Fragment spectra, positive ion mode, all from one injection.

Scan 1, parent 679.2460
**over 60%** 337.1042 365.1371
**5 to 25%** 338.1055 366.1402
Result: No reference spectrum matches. Candidate ion formulas, none certain: C33H40N2NaO12+, score 0.10. It comes off at 351 s.

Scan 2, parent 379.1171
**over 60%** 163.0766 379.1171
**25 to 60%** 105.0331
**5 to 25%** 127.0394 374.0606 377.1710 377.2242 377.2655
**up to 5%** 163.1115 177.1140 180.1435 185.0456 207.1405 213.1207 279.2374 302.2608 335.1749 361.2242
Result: Best ion formula, uncertain: C20H20NaO6+. A better scan would help confirm this. It comes off at 352 s.

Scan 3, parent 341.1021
**over 60%** 163.0749 [C10H11O2+ (loss of C9H6O4)]
**25 to 60%** 105.0334 [C7H5O+]
**5 to 25%** 149.0578 339.1066
**up to 5%** 113.0918 125.0237 [C6H5O3+] 173.0475 176.9749 198.1885 301.1576
Result: Best ion formula, uncertain: C19H17O6+. A better scan would help confirm this. Confidence 0.84. It comes off at 353 s.

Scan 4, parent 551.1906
**over 60%** 149.0600 [C9H9O2+]
**5 to 25%** 105.0333 [C7H5O+] 150.0645 193.0887 194.0897 341.1063 385.1277 [C21H21O7+ (loss of C9H10O3)]
Result: C30H31O10+; most likely C30H30O10 as [M+H]+. No structure assigned. A better scan would help confirm this. Confidence 0.79. It comes off at 354 s.
Ranked candidates for C30H30O10 [M+H]+: O=C(OCCOCCOC(=O)c1ccccc1C(=O)OCCOCCOC(=O)c1ccccc1)c1ccccc1 (in silico): 14% | none of these: 86%

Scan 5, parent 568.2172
**over 60%** 149.0592 [C9H9O2+]
**25 to 60%** 193.0844 227.1750 341.1014 [C19H17O6+]
**5 to 25%** 84.0911 150.0619 168.1057 199.1778 246.1339 [C11H20NO5+] 260.0786 261.1182 262.9088 371.1754 448.3234 453.3443 538.4323 565.1407 566.4297
Result: C30H34NO10+; most likely C30H30O10 as [M+NH4]+. No structure assigned. Class: Benzene and substituted derivatives. A better scan would help confirm this. Confidence 0.92. It comes off at 354 s.
Ranked candidates for C30H30O10 [M+NH4]+: O=C(OCCOCCOC(=O)c1ccccc1C(=O)OCCOCCOC(=O)c1ccccc1)c1ccccc1 (in silico): 14% | O=C(OCCOCCOC(=O)c1ccc(C(=O)OCCOCCOC(=O)c2ccccc2)cc1)c1ccccc1 (in silico): 5% | none of these: 81%

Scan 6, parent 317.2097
**over 60%** 149.0597 [C9H9O2+ (loss of C9H21NaO)]
**25 to 60%** 150.0618 317.2086 [C18H30NaO3+ precursor]
**5 to 25%** 105.0351
Result: Best ion formula, uncertain: C18H30NaO3+. A better scan would help confirm this. Confidence 0.81. It comes off at 355 s.

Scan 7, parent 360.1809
**over 60%** 163.0755 [C10H11O2+ (loss of C10H15NO3)]
**5 to 25%** 105.0332 [C7H5O+] 164.0796
Result: Tentatively Di(propylene glycol) dibenzoate, CC(COCC(C)OC(=O)c1ccccc1)OC(=O)c1ccccc1 (C20H22O5, [M+NH4]+). Class: Benzene and substituted derivatives. Confidence 0.51. It comes off at 357 s.
Ranked candidates for C20H22O5 [M+NH4]+: Di(propylene glycol) dibenzoate, CC(COCC(C)OC(=O)c1ccccc1)OC(=O)c1ccccc1: 51% | 2-(2-benzoyloxypropoxy)propyl benzoate, CC(COC(=O)c1ccccc1)OCC(C)OC(=O)c1ccccc1: 14% | 2-(1-benzoyloxypropan-2-yloxy)propyl benzoate, CC(COC(=O)c1ccccc1)OC(C)COC(=O)c1ccccc1: 6% | 3-(3-benzoyloxypropoxy)propyl benzoate, O=C(OCCCOCCCOC(=O)c1ccccc1)c1ccccc1: 4% | none of these: 25%

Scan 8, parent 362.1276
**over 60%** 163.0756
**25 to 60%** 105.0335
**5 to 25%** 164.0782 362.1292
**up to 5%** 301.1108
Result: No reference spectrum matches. No formula scored well. It comes off at 357 s.

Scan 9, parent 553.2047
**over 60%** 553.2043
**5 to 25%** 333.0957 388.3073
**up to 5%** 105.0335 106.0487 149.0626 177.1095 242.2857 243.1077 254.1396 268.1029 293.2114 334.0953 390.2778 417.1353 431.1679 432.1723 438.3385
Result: Best ion formula, uncertain: C28H34NaO10+. A better scan would help confirm this. It comes off at 359 s.

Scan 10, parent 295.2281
**over 60%** 277.2162 [C18H29O2+ (loss of H2O)]
**25 to 60%** 151.1115 [C10H15O+ (loss of C8H16O2)] 278.2161
**5 to 25%** 81.0341 [C5H5O+] 95.0490 [C6H7O+] 95.0835 105.0690 [C8H9+ (loss of C10H22O3)] 107.0877 109.1012 [C8H13+ (loss of C10H18O3)] 121.1016 [C9H13+ (loss of C9H18O3)] 122.1111 125.0929 147.1186 152.1160 165.1286 197.0088 215.0214 231.2098 [C17H27+ (loss of CH2O2 + H2O)]
Result: Ion formula C18H31O3+; adduct and structure open. A better scan would help confirm this. Confidence 0.97. It comes off at 360 s.

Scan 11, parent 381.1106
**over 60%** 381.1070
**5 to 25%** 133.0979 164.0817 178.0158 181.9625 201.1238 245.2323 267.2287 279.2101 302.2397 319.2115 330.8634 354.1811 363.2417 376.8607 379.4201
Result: Best ion formula, uncertain: C20H22KO5+. This ion alone may not settle the call. It comes off at 362 s.

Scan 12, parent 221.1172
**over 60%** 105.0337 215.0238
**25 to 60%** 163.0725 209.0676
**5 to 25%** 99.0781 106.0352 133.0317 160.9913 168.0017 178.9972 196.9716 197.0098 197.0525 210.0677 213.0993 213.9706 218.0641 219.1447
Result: Best ion formula, uncertain: C13H17O3+. A better scan would help confirm this. Much of the strong signal is not assigned to this ion. It comes off at 362 s.

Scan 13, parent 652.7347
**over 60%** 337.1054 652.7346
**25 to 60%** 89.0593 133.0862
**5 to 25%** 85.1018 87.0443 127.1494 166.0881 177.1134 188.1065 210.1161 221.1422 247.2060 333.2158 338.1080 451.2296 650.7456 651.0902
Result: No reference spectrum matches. No formula scored well. Low-mass fragments fit 133.0862 C6H13O3+, 89.0593 C4H9O2+, 87.0443 C4H7O2+, 85.1018 C6H13+. Often a marker: 133.0862 (polyethylene glycol unit), 89.0593 (polyethylene glycol unit); isomers are possible. It comes off at 364 s.

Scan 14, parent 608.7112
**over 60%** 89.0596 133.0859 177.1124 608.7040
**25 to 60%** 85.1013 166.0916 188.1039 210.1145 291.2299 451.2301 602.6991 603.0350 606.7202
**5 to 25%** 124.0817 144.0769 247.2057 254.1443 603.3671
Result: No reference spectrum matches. No formula scored well. Low-mass fragments fit 133.0859 C6H13O3+, 89.0596 C4H9O2+, 85.1013 C6H13+. Often a marker: 133.0859 (polyethylene glycol unit), 89.0596 (polyethylene glycol unit); isomers are possible. It comes off at 364 s.

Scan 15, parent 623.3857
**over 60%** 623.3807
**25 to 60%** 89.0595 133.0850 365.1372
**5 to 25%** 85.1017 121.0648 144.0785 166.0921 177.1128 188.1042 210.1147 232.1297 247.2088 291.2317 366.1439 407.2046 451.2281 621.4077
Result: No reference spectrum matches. No formula scored well. Low-mass fragments fit 121.0648 C8H9O+, 89.0595 C4H9O2+, 85.1017 C6H13+. Often a marker: 89.0595 (polyethylene glycol unit); isomers are possible. It comes off at 364 s.

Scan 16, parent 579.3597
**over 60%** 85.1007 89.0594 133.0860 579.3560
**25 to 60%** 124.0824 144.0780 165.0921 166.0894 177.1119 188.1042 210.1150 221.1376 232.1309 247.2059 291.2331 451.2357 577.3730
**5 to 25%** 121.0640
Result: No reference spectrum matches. No formula scored well. Low-mass fragments fit 133.0860 C6H13O3+, 89.0594 C4H9O2+, 85.1007 C6H13+. Often a marker: 133.0860 (polyethylene glycol unit), 89.0594 (polyethylene glycol unit); isomers are possible. It comes off at 364 s.

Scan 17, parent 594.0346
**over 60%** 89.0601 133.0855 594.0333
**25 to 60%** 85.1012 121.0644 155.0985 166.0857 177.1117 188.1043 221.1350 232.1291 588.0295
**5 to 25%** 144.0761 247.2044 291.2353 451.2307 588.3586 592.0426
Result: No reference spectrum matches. No formula scored well. Low-mass fragments fit 144.0761 C5H10N3O2+, 89.0601 C4H9O2+, 85.1012 C6H13+. Often a marker: 89.0601 (polyethylene glycol unit); isomers are possible. It comes off at 365 s.

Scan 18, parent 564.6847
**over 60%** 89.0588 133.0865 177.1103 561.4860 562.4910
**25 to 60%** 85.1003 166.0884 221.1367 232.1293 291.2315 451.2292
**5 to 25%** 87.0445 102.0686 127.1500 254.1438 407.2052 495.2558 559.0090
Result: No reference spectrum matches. No formula scored well. Low-mass fragments fit 133.0865 C6H13O3+, 89.0588 C4H9O2+, 87.0445 C4H7O2+, 85.1003 C6H13+. Often a marker: 133.0865 (polyethylene glycol unit), 89.0588 (polyethylene glycol unit); isomers are possible. It comes off at 365 s.

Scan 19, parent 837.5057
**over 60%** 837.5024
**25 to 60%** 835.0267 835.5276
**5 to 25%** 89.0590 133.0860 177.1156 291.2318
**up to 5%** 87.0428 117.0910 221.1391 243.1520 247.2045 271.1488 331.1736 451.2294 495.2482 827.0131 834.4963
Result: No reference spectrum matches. No formula scored well. Low-mass fragments fit 133.0860 C6H13O3+, 117.0910 C6H13O2+, 89.0590 C4H9O2+. Often a marker: 133.0860 (polyethylene glycol unit), 89.0590 (polyethylene glycol unit); isomers are possible. It comes off at 365 s.

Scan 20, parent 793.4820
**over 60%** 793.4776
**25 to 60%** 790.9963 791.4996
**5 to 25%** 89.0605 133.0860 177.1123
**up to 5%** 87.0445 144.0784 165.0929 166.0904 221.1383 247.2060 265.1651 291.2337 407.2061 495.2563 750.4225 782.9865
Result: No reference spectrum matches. No formula scored well. Low-mass fragments fit 133.0860 C6H13O3+, 87.0445 C4H7O2+. Often a marker: 133.0860 (polyethylene glycol unit); isomers are possible. It comes off at 366 s.

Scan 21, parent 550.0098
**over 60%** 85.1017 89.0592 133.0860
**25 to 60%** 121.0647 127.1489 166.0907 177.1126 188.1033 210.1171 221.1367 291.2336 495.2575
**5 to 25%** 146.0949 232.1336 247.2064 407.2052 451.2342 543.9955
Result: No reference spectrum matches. No formula scored well. Low-mass fragments fit 133.0860 C6H13O3+, 121.0647 C8H9O+, 89.0592 C4H9O2+, 85.1017 C6H13+. Often a marker: 133.0860 (polyethylene glycol unit), 89.0592 (polyethylene glycol unit); isomers are possible. It comes off at 366 s.

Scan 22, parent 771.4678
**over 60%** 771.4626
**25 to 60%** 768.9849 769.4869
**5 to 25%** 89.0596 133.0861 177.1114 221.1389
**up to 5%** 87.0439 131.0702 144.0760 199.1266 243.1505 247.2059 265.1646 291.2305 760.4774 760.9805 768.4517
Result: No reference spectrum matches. No formula scored well. Low-mass fragments fit 144.0760 C5H10N3O2+, 133.0861 C6H13O3+, 89.0596 C4H9O2+. Often a marker: 133.0861 (polyethylene glycol unit), 89.0596 (polyethylene glycol unit); isomers are possible. It comes off at 367 s.

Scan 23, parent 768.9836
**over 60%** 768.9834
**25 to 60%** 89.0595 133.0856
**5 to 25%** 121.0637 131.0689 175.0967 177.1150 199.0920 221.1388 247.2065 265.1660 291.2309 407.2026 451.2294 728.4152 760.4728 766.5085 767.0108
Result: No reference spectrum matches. No formula scored well. Low-mass fragments fit 89.0595 C4H9O2+. Often a marker: 89.0595 (polyethylene glycol unit); isomers are possible. It comes off at 367 s.

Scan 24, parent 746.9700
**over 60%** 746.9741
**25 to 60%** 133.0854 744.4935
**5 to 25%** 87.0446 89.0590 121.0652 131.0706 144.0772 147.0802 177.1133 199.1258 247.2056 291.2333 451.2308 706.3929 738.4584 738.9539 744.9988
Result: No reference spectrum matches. No formula scored well. Low-mass fragments fit 131.0706 C6H11O3+, 121.0652 C8H9O+, 89.0590 C4H9O2+, 87.0446 C4H7O2+. Often a marker: 89.0590 (polyethylene glycol unit); isomers are possible. It comes off at 367 s.

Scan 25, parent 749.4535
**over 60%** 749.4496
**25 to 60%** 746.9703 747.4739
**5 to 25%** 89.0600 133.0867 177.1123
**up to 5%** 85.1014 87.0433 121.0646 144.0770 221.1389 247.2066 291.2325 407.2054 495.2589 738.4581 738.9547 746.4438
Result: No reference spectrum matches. No formula scored well. Low-mass fragments fit 89.0600 C4H9O2+, 87.0433 C4H7O2+, 85.1014 C6H13+. Often a marker: 89.0600 (polyethylene glycol unit); isomers are possible. It comes off at 368 s.

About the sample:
Organism: Homo sapiens
Instrument: maXis
Material: feces
Data set: Danone fermentation study
Tags: fecal, fermentation, fermented foods
Repository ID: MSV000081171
